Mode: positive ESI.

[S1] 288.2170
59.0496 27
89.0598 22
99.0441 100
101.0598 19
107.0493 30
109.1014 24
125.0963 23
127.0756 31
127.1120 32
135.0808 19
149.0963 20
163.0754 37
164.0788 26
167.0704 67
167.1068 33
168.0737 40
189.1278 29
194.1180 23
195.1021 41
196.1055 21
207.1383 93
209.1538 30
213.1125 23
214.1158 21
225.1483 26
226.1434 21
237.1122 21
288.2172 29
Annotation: Tentative composition C15H30NO4+. Confidence 0.86. Eluted at 2.6 min.
Peak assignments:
- 59.0496: C3H7O+
- 99.0441: C5H7O2+
- 101.0598: C5H9O2+
- 107.0493: C7H7O+
- 109.1014: C8H13+
- 125.0963: C8H13O+
- 127.0756: C7H11O2+
- 127.1120: C8H15O+
- 135.0808: C9H11O+
- 149.0963: C10H13O+
- 189.1278: C13H17O+ loss of C2H13NO3
- 207.1383: C13H19O2+ loss of C2H11NO2
- 209.1538: C13H21O2+ loss of C2H9NO2
- 225.1483: C13H21O3+ loss of C2H9NO
- 226.1434: C12H20NO3+ loss of C3H10O
- 288.2172: C15H30NO4+ (precursor)

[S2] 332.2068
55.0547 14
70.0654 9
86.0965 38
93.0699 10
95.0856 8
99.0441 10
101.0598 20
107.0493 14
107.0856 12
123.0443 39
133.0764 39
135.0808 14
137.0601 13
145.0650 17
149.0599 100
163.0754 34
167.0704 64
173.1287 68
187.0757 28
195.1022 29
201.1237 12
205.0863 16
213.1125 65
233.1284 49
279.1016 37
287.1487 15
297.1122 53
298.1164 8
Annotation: Tentative composition C16H30NO6+. Confidence 0.60. Eluted at 2.6 min.
Peak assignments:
- 55.0547: C4H7+
- 93.0699: C7H9+
- 95.0856: C7H11+
- 99.0441: C5H7O2+
- 101.0598: C5H9O2+
- 107.0493: C7H7O+
- 107.0856: C8H11+
- 123.0443: C7H7O2+
- 135.0808: C9H11O+
- 137.0601: C8H9O2+
- 145.0650: C10H9O+
- 149.0599: C9H9O2+
- 163.0754: C10H11O2+
- 167.0704: C9H11O3+
- 213.1125: C11H17O4+
- 287.1487: C14H23O6+ loss of C2H7N

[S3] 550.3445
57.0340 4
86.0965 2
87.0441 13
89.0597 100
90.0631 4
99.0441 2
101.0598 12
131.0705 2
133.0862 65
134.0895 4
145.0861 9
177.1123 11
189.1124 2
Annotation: Tentatively OCCOCCOCCOCC(COCCOCCO)(COCCOCCO)COCCOCCO or a related isomer (C23H48O13, [M+NH4]+). Confidence 0.51. Eluted at 2.6 min.
Peak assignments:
- 57.0340: C3H5O+
- 87.0441: C4H7O2+
- 89.0597: C4H9O2+
- 101.0598: C5H9O2+
- 133.0862: C6H13O3+
- 145.0861: C7H13O3+
- 177.1123: C8H17O4+

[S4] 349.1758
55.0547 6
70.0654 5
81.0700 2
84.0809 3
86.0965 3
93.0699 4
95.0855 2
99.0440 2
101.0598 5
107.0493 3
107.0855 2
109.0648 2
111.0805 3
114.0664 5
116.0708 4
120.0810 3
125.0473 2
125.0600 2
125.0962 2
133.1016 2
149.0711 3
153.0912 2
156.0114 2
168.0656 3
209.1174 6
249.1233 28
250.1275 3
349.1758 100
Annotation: Likely formula C18H24N2O5 ([M+H]+, ion C18H25N2O5+). This scan alone may not settle the call. Confidence 0.72. Eluted at 2.6 min.
Peak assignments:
- 55.0547: C4H7+
- 70.0654: C4H8N+
- 81.0700: C6H9+
- 84.0809: C5H10N+
- 86.0965: C5H12N+
- 93.0699: C7H9+
- 95.0855: C7H11+
- 99.0440: C5H7O2+
- 101.0598: C5H9O2+
- 107.0493: C7H7O+
- 107.0855: C8H11+
- 109.0648: C7H9O+
- 111.0805: C7H11O+
- 116.0708: C5H10NO2+
- 120.0810: C8H10N+
- 125.0600: C7H9O2+
- 125.0962: C8H13O+
- 133.1016: C10H13+
- 149.0711: C8H9N2O+
- 153.0912: C9H13O2+
- 168.0656: C8H10NO3+
- 209.1174: C12H17O3+
- 249.1233: C13H17N2O3+
- 349.1758: C18H25N2O5+ (precursor)

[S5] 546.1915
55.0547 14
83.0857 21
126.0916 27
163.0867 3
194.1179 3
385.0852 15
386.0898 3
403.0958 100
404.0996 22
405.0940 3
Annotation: By mass alone: 126.0916 C7H12NO+, 83.0857 C6H11+, 55.0547 C4H7+. No formula scored well. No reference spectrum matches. Eluted at 2.6 min.

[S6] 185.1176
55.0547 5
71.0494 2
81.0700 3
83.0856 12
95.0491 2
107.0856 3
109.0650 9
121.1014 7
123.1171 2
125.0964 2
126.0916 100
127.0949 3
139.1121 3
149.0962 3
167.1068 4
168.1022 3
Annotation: Likely formula C10H16O3 ([M+H]+, ion C10H17O3+). Much of the strong signal is not assigned to this ion. Eluted at 2.6 min.

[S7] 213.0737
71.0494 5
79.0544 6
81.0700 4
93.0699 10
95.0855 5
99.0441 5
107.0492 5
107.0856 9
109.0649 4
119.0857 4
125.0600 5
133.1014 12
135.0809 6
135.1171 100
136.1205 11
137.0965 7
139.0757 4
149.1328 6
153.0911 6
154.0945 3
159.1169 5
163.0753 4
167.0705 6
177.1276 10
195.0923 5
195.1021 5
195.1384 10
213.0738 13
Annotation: Tentative composition C8H14NaO5+. The call may need more than this one scan. Much of the strong signal is not assigned to this ion. Eluted at 2.6 min.

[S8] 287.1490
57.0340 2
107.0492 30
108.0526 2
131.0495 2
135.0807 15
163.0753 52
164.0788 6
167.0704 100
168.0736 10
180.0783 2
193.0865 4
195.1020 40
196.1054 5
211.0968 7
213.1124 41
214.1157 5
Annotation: Likely formula C14H22O6 ([M+H]+, ion C14H23O6+). Confidence 0.86. Eluted at 2.6 min.
Ranked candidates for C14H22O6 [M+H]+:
- 0.14 COc1cc(CCCO)cc(OC)c1OC(CO)CO
- 0.86 other
Peak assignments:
- 107.0492: C7H7O+
- 135.0807: C9H11O+
- 167.0704: C9H11O3+
- 193.0865: C11H13O3+ loss of C3H10O3
- 195.1020: C11H15O3+ loss of C3H8O3
- 211.0968: C11H15O4+ loss of C3H8O2
- 213.1124: C11H17O4+ loss of C3H6O2

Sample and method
Species: Homo sapiens
Instrument: Q Exactive
Study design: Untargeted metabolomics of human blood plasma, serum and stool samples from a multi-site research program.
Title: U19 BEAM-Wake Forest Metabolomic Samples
